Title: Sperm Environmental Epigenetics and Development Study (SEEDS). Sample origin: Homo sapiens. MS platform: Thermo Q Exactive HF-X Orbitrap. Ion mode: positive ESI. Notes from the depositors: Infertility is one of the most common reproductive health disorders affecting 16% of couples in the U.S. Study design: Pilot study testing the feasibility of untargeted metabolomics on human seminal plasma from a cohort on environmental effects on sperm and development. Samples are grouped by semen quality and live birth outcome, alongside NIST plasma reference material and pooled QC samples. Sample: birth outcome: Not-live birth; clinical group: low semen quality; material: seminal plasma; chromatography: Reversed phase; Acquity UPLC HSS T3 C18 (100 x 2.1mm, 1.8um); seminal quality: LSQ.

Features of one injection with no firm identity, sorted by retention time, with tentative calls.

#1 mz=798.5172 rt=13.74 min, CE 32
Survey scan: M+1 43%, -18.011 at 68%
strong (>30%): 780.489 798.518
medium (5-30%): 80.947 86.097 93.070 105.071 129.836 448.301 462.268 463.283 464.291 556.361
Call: By mass alone: 105.071 C8H9+, 93.070 C7H9+, 86.097 C5H12N+. No confident formula. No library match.

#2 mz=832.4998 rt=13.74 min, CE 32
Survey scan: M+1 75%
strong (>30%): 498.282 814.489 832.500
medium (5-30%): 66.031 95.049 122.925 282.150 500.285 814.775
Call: Losses from the precursor: H2O to 814.489. By mass alone: 95.049 C6H7O+. No confident formula. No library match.

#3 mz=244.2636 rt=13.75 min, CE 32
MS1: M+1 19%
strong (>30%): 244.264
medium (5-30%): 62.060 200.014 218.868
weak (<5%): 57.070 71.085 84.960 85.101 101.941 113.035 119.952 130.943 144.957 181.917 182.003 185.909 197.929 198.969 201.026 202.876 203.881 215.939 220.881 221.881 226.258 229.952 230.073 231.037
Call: Likely formula C15H33NO ([M+H]+, ion C15H34NO+).

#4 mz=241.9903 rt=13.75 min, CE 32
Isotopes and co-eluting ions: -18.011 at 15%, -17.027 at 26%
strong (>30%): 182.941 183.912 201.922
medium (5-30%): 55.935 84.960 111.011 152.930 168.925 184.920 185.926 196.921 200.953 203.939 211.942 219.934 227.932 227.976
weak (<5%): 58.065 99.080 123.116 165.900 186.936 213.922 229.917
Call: Likely inorganic or metal-containing ion.

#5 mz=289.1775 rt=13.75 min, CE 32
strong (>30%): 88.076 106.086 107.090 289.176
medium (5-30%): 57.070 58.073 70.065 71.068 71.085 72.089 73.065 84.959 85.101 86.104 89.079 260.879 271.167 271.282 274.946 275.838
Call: By mass alone: 106.086 C4H12NO2+, 88.076 C4H10NO+, 85.101 C6H13+, 73.065 C4H9O+, 71.085 C5H11+, 70.065 C4H8N+, 57.070 C4H9+. No confident formula. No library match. The spectrum may be mixed.

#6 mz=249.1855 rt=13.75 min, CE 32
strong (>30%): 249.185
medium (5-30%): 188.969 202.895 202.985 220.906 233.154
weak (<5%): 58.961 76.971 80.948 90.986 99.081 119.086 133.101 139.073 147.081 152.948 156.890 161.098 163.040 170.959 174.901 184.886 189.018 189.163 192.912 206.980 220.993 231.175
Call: The ion is C16H25O2+. This scan alone may not settle the call. The spectrum may be mixed.

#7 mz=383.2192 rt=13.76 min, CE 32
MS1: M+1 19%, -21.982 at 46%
strong (>30%): 383.220 [C22H32NaO4+ precursor]
weak (<5%): 80.948 365.209 [C22H30NaO3+ loss of H2O]
Call: Tentative composition C22H32NaO4+.

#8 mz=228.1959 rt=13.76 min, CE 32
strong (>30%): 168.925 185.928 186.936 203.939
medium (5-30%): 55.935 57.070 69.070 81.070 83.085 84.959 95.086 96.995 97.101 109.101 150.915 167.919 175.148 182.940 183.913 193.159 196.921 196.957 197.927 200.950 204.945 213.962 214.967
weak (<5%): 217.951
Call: Tentative composition C13H26NO2+. This spectrum alone may not be enough to confirm it. Some main peaks are unassigned, so the spectrum may be mixed. The spectrum may be mixed.

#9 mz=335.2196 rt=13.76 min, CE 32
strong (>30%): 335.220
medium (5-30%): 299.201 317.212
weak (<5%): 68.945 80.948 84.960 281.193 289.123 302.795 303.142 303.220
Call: Tentative composition C18H32NaO4+. This scan alone may not settle the call. The spectrum may be mixed.

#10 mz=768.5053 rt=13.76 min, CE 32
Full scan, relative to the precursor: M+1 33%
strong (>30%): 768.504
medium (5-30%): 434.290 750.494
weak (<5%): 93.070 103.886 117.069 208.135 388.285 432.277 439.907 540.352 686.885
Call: Losses from the precursor: H2O to 750.494. By mass alone: 93.070 C7H9+. No confident formula. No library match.

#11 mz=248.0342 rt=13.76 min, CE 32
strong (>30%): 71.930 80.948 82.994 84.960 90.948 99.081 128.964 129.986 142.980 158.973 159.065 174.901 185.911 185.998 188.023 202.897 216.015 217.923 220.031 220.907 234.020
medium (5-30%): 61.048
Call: Likely inorganic or metal-containing ion. The spectrum may be mixed.

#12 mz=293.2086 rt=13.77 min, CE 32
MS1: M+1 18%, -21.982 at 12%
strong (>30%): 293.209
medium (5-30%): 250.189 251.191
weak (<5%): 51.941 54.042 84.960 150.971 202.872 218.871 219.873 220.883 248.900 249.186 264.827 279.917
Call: Likely inorganic or metal-containing ion. This scan alone may not settle the call.

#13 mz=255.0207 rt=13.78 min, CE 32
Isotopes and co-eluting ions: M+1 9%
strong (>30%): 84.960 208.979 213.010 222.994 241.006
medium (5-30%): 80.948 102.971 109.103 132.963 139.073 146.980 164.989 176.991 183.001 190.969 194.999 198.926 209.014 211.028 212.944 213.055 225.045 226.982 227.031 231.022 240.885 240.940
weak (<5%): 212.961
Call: Probably not a sample metabolite as such: calcium adduct ion, CaC6H15O6S+.

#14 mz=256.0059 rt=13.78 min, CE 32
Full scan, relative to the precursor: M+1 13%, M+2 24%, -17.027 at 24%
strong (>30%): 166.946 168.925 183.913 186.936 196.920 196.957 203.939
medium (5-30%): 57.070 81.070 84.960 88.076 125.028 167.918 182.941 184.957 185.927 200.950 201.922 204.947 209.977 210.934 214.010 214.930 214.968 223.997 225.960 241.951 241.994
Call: Likely inorganic or metal-containing ion.

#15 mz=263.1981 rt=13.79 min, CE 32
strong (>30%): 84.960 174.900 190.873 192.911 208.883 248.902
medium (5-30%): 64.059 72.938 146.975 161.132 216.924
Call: Likely inorganic or metal-containing ion. The spectrum may be mixed.

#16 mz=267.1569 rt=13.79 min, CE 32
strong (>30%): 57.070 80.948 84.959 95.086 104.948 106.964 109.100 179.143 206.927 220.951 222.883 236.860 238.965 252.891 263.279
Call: Likely inorganic or metal-containing ion. The spectrum may be mixed.

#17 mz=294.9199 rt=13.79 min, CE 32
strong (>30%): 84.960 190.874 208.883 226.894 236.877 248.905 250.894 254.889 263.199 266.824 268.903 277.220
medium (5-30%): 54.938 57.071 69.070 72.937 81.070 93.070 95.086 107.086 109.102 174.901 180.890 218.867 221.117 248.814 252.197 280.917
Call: Likely inorganic or metal-containing ion. The spectrum may be mixed.

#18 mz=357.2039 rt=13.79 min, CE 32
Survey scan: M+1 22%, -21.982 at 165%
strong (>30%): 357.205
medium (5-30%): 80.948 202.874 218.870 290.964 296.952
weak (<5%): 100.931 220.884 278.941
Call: Tentative composition C20H30NaO4+. This scan alone may not settle the call.

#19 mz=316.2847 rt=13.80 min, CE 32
strong (>30%): 57.070 [C4H9+] 74.060 [C3H8NO+] 88.076 [C4H10NO+] 106.086 [C4H12NO2+] 134.081 [C5H12NO3+ loss of C13H26]
medium (5-30%): 56.050 [C3H6N+] 70.065 [C4H8N+] 71.086 [C5H11+] 79.075 84.960 85.101 [C6H13+] 102.092 [C5H12NO+] 116.071 [C5H10NO2+] 256.263 [C16H34NO+ loss of C2H4O2] 298.313
Call: Likely formula C18H37NO3 ([M+H]+, ion C18H38NO3+). The spectrum may be mixed.
